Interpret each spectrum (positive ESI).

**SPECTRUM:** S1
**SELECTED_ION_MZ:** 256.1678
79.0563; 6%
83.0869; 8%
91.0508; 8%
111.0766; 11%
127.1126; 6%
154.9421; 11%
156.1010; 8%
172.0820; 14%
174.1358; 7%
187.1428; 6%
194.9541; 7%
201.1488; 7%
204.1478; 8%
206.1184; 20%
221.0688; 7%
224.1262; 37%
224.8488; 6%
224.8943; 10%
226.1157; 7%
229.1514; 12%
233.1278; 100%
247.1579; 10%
Small ions: 127.1126 C8H15O+, 83.0869 C6H11+. Formula: undetermined. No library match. Retention 5.3 min.

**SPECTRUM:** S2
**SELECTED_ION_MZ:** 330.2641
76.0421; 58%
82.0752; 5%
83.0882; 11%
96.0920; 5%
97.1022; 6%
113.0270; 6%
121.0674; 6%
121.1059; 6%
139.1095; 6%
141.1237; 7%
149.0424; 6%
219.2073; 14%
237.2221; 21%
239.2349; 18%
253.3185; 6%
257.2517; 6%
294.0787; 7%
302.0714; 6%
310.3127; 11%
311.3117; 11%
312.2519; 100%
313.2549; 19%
[M+H]+ of C18H35NO4; a weak lead is 3-hydroxyhexadecanoyl glycine, CCCCCCCCCCCCCC(O)CC(=O)NCC(=O)O or something close to it. Retention 6.0 min.

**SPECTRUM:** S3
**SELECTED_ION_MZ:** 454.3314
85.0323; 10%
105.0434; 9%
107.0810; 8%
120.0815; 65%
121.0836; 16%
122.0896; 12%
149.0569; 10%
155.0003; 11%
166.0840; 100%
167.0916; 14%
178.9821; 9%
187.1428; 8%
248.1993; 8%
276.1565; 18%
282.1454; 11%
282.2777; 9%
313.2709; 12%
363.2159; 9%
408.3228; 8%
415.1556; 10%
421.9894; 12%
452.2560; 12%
Ion C29H44NO3+, likely [M+H]+ of C29H43NO3; structure open. Some main peaks are unassigned, so the spectrum may be mixed. Retention 7.3 min.

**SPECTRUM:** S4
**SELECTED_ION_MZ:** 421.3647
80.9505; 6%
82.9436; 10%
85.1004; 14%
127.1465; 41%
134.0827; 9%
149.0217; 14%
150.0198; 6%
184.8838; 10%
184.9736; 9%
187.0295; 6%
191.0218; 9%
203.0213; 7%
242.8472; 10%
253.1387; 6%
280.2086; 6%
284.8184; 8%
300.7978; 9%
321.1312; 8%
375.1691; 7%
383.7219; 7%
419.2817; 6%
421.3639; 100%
Small ions: 85.1004 C6H13+. Formula: undetermined. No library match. Retention 8.7 min.

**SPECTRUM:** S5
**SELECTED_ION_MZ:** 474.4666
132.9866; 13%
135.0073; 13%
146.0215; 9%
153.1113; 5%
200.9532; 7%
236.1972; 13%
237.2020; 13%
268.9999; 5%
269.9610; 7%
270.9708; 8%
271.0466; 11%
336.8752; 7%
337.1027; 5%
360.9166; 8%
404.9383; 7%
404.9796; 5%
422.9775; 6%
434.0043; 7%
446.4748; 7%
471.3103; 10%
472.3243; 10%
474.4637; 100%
Ion formula probably C30H61NNaO+. Another ion of the same compound would help confirm this. Retention 10.4 min.

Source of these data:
Source: Homo sapiens
Acquired on: impact
Sample metadata: clinical group: healthy; extract: ethanol-water (9:1); method: C18 reverse phase, ESI positive, Maxis Impact HD; material: feces; time: day 0
Title: Malawi Legume Study
Keywords: Stool, metabolomics
